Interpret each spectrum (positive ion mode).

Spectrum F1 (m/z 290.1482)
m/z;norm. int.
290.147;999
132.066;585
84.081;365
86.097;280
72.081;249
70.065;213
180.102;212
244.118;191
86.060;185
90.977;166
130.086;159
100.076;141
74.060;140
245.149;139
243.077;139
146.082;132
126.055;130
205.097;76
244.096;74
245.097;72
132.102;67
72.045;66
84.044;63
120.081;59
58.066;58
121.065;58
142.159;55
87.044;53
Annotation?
Low-mass fragments fit 146.082 C6H12NO3+, 142.159 C9H20N+, 132.066 C5H10NO3+, 120.081 C8H10N+, 87.044 C4H7O2+, 86.097 C5H12N+, 86.060 C4H8NO+, 84.081 C5H10N+, 84.044 C4H6NO+, 74.060 C3H8NO+, 72.081 C4H10N+, 72.045 C3H6NO+, 70.065 C4H8N+, 58.066 C3H8N+. Candidate ion formulas, none certain: C15H20N3O3+ 0.38. Retention time: 66 s.

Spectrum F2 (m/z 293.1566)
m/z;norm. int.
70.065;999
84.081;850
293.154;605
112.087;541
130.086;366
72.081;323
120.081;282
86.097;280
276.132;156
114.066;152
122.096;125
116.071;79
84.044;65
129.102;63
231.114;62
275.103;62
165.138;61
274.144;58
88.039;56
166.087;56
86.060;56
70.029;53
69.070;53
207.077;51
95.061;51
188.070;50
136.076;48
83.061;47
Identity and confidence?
Low-mass fragments fit 165.138 C10H17N2+, 122.096 C8H12N+, 120.081 C8H10N+, 116.071 C5H10NO2+, 95.061 C5H7N2+, 88.039 C3H6NO2+, 86.097 C5H12N+, 86.060 C4H8NO+, 84.081 C5H10N+, 84.044 C4H6NO+, 72.081 C4H10N+, 70.065 C4H8N+, 70.029 C3H4NO+, 69.070 C5H9+. Retention time: 61 s.

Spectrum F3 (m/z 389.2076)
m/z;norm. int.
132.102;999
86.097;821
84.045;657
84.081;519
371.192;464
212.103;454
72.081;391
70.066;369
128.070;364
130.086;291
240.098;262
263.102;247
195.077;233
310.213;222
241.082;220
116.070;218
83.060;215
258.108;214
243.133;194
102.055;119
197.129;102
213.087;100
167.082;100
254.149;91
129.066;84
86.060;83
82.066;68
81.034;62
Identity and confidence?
Low-mass fragments fit 129.066 C5H9N2O2+, 116.070 C5H10NO2+, 102.055 C4H8NO2+, 86.097 C5H12N+, 86.060 C4H8NO+, 84.081 C5H10N+, 84.045 C4H6NO+, 83.060 C4H7N2+, 82.066 C5H8N+, 72.081 C4H10N+, 70.066 C4H8N+. Retention time: 63 s.

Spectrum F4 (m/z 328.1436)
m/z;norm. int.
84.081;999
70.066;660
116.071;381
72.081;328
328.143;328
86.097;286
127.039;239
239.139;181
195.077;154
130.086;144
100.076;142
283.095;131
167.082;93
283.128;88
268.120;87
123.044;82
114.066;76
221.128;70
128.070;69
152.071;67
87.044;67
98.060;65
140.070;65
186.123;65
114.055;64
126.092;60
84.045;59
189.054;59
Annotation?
Low-mass fragments fit 126.092 C7H12NO+, 116.071 C5H10NO2+, 114.055 C5H8NO2+, 87.044 C4H7O2+, 86.097 C5H12N+, 84.081 C5H10N+, 84.045 C4H6NO+, 72.081 C4H10N+, 70.066 C4H8N+. Retention time: 46 s.

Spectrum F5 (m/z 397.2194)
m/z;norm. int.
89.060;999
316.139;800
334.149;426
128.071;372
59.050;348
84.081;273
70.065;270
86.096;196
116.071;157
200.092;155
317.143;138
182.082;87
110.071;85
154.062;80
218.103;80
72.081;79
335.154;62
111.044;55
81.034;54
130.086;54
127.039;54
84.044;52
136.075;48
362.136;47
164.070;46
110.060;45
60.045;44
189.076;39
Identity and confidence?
Low-mass fragments fit 116.071 C5H10NO2+, 89.060 C4H9O2+, 86.096 C5H12N+, 84.081 C5H10N+, 84.044 C4H6NO+, 72.081 C4H10N+, 70.065 C4H8N+, 59.050 C3H7O+. Retention time: 66 s.

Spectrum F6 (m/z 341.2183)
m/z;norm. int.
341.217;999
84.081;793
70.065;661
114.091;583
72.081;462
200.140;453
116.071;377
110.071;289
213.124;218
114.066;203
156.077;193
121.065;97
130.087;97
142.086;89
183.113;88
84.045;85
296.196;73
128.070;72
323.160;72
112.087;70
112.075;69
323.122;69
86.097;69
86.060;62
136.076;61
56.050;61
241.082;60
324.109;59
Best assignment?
Likely formula C16H28N4O4 ([M+H]+, ion C16H29N4O4+). (p = 0.80). Retention time: 54 s.
Annotated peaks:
341.217 = precursor
296.196 = C15H26N3O3+ (loss of CH3NO)
213.124 = C10H17N2O3+
200.140 = C9H18N3O2+
183.113 = C9H15N2O2+
156.077 = C6H10N3O2+
142.086 = C7H12NO2+
136.076 = C8H10NO+
130.087 = C6H12NO2+
128.070 = C6H10NO2+
121.065 = C8H9O+
116.071 = C5H10NO2+
114.091 = C6H12NO+
114.066 = C4H8N3O+
112.087 = C5H10N3+
110.071 = C5H8N3+
86.097 = C5H12N+
86.060 = C4H8NO+
84.081 = C5H10N+
84.045 = C4H6NO+
72.081 = C4H10N+
70.065 = C4H8N+
56.050 = C3H6N+

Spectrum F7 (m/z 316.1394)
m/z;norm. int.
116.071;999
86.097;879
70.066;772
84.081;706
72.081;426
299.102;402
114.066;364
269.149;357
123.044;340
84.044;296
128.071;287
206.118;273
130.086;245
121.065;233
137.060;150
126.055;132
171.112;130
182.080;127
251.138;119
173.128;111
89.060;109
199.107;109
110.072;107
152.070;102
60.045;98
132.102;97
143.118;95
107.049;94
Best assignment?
Ion formula probably C14H22NO7+. Another ion of the same compound would help confirm this. (p = 0.57). Retention time: 53 s.
Annotated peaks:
206.118 = C12H16NO2+
182.080 = C9H12NO3+
152.070 = C8H10NO2+
137.060 = C8H9O2+
132.102 = C6H14NO2+
130.086 = C6H12NO2+
128.071 = C6H10NO2+
126.055 = C6H8NO2+
123.044 = C7H7O2+
121.065 = C8H9O+
116.071 = C5H10NO2+
107.049 = C7H7O+
89.060 = C4H9O2+
86.097 = C5H12N+
84.081 = C5H10N+
84.044 = C4H6NO+
72.081 = C4H10N+
70.066 = C4H8N+
60.045 = C2H6NO+

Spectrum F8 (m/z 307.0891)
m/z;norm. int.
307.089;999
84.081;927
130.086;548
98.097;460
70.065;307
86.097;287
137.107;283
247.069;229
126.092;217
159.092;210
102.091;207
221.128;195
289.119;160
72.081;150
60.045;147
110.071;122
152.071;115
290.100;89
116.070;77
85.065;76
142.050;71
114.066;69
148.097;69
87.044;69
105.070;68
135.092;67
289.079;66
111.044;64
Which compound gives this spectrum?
Mass differences fit C2H4O2 to 247.069. Candidate ion formulas, none certain: C15H13F2N2O3+ 0.80; C9H15N4O8+ 0.11; C12H16N2NaO6+ 0.08. Top candidate: [M+H]+ of C15H12F2N2O3. Assuming C15H13F2N2O3+: assigned ions: 289.079 C15H11F2N2O2+, 247.069 C13H9F2N2O+, 159.092 C10H11N2+, 142.050 C6H8NO3+, 135.092 C8H11N2+, 116.070 C5H10NO2+, 111.044 C6H7O2+, 87.044 C4H7O2+, 85.065 C5H9O+, 84.081 C5H10N+, 70.065 C4H8N+, 60.045 C2H6NO+. Retention time: 45 s.

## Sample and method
Organism or sample type: Mus musculus
Acquired on: Q Exactive
Study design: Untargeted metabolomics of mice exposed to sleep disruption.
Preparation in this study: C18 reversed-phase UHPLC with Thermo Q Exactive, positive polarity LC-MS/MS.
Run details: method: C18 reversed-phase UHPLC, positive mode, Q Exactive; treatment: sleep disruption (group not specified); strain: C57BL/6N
Dataset: ONR MouseStudy
